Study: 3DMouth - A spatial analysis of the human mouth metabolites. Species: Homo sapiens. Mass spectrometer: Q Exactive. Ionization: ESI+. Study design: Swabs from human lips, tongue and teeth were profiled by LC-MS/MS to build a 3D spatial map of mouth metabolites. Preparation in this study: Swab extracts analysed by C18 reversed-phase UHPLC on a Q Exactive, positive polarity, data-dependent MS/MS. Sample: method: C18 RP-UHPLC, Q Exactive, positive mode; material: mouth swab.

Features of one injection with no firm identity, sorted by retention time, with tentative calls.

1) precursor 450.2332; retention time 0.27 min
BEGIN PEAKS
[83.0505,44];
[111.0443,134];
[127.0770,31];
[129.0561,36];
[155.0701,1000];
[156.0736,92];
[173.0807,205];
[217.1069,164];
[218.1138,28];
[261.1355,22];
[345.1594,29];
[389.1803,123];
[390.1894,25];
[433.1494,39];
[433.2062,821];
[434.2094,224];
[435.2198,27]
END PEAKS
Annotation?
[M+NH4]+ of C20H32O10, probably 1,4,7,14,17,20-hexaoxacyclohexacosane-8,13,21,26-tetrone, O=C1CCCCC(=O)OCCOCCOC(=O)CCCCC(=O)OCCOCCO1.
Structure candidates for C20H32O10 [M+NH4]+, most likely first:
  1,4,7,14,17,20-hexaoxacyclohexacosane-8,13,21,26-tetrone, O=C1CCCCC(=O)OCCOCCOC(=O)CCCCC(=O)OCCOCCO1 (0.74)
  other (0.26)
Peak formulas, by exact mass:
  83.0505 C5H7O+
  111.0443 C6H7O2+
  173.0807 C8H13O4+
  217.1069 C10H17O5+
  389.1803 C18H29O9+ (loss of C2H7NO)
  433.2062 C20H33O10+ (loss of NH3)

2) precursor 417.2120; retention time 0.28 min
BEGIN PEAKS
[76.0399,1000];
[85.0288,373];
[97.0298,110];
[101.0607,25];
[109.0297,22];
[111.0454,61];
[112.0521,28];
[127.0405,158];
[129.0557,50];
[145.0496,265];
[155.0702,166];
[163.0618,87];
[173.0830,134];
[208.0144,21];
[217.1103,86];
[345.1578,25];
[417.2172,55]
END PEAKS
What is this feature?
Tentative composition C20H33O9+. A better scan would help confirm this. Much of the strong signal is not assigned to this ion.

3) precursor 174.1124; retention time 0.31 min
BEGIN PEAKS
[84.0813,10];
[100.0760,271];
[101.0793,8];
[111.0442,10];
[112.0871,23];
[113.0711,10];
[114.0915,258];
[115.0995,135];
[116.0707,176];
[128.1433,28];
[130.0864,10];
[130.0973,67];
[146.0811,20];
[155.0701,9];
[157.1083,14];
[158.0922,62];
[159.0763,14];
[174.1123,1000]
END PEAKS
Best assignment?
C8H16NO3+; most likely C8H15NO3 as [M+H]+. No structure assigned.
Structure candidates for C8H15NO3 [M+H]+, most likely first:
  CC(=O)CC(C)NC(C)C(=O)O (0.13)
  other (0.87)
Peak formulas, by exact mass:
  100.0760 C5H10NO+ (loss of C3H6O2)
  114.0915 C6H12NO+ (loss of C2H4O2)
  116.0707 C5H10NO2+ (loss of C3H6O)
  146.0811 C6H12NO3+ (loss of C2H4)
  174.1123 C8H16NO3+ (precursor)
